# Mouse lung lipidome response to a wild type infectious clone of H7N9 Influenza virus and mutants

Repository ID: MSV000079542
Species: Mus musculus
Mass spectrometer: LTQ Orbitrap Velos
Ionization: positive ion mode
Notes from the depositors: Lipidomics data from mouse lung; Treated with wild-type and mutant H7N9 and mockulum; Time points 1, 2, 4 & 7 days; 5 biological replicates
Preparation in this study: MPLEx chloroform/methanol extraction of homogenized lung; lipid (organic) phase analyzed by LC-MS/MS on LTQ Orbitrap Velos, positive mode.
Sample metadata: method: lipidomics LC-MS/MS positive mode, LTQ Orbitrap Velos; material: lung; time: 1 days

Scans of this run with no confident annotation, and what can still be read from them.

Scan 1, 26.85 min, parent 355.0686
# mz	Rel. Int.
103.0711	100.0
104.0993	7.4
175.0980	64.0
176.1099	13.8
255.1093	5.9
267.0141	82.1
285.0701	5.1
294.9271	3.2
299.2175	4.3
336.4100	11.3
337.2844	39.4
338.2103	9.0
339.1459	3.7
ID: Reads as siloxane background ion. A better scan would help confirm this.

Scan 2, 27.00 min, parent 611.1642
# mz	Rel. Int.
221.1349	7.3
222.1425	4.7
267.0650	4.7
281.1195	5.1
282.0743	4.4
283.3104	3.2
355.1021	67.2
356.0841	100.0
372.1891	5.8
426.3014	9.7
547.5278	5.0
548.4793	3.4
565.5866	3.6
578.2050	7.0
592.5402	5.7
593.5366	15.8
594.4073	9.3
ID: Reads as siloxane background ion. A better scan would help confirm this.

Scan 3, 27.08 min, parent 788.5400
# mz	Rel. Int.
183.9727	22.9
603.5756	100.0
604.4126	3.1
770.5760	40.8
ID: Ion formula probably C42H79NO10P+. A better scan would help confirm this.

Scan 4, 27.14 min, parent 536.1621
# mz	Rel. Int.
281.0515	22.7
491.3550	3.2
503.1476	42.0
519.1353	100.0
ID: Reads as siloxane background ion. A better scan would help confirm this.

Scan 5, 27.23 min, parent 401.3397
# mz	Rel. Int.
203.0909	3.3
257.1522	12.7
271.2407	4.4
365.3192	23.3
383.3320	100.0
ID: Likely formula C27H44O2 ([M+H]+, ion C27H45O2+).

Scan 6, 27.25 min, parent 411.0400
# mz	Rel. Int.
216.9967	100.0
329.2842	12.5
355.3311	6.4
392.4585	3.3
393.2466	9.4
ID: Reads as inorganic or metal-containing ion. A better scan would help confirm this.

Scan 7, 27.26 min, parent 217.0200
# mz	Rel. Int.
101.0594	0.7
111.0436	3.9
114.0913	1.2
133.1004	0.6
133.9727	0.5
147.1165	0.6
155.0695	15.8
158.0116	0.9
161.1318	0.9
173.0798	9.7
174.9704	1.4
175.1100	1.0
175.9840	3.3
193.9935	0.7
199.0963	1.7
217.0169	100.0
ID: No confident match or formula.

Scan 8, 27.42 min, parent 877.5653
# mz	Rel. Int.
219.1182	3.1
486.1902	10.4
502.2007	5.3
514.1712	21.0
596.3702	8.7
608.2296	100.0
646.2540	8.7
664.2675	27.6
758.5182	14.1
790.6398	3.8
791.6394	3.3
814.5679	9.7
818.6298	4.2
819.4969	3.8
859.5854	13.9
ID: Ion formula probably C48H82N2O10P+. This ion alone may not settle the call. Some main peaks are unassigned, so the spectrum may be mixed.

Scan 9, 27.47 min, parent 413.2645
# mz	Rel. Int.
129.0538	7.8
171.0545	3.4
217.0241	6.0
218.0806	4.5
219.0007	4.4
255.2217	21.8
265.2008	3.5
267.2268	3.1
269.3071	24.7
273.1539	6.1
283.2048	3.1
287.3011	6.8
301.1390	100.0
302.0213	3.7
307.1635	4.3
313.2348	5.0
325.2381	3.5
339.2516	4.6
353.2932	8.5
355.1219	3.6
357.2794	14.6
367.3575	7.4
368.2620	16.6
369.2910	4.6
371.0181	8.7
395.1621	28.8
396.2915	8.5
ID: Ion formula probably C24H38NaO4+.

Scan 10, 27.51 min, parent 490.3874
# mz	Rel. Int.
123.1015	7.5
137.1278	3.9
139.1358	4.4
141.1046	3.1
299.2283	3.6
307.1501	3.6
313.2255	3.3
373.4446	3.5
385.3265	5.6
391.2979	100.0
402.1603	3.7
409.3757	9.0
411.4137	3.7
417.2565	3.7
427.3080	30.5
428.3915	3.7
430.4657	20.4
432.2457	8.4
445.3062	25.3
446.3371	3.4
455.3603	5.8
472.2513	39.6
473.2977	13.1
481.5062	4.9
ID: Ion formula probably C30H52NO4+.

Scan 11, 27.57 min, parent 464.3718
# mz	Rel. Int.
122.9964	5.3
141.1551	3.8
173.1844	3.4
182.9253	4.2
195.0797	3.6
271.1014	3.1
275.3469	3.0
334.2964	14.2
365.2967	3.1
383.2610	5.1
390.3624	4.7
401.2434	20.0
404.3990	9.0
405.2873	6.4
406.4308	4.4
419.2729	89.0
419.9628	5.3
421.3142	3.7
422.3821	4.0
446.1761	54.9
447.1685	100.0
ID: Ion formula probably C28H50NO4+. A better scan would help confirm this. Some main peaks are unassigned, so the spectrum may be mixed.

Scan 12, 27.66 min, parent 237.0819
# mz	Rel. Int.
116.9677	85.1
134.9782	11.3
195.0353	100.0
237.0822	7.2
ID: Probably not a sample metabolite as such: calcium adduct ion, CaC8H21O3S+.

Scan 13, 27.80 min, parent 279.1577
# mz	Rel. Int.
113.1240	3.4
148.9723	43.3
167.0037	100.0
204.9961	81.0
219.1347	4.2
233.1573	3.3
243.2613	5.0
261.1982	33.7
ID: Ion formula C16H23O4+; adduct and structure open. A better scan would help confirm this. Some main peaks are unassigned, so the spectrum may be mixed.

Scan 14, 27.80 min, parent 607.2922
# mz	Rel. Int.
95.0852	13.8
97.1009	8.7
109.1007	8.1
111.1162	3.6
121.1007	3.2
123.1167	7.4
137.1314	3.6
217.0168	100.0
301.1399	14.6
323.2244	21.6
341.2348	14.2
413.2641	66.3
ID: By mass alone: 123.1167 C9H15+, 109.1007 C8H13+, 97.1009 C7H13+, 95.0852 C7H11+.

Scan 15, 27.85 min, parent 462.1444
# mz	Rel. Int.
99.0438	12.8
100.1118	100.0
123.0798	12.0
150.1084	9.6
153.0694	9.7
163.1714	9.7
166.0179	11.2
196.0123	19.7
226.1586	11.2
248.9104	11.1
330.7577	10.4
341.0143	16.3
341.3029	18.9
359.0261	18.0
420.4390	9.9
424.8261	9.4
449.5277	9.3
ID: By mass alone: 100.1118 C6H14N+, 99.0438 C5H7O2+.

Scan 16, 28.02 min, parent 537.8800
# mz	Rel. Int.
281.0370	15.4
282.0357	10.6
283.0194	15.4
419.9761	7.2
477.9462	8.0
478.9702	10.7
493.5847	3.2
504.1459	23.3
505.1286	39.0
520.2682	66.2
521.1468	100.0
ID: Reads as inorganic or metal-containing ion. A better scan would help confirm this.
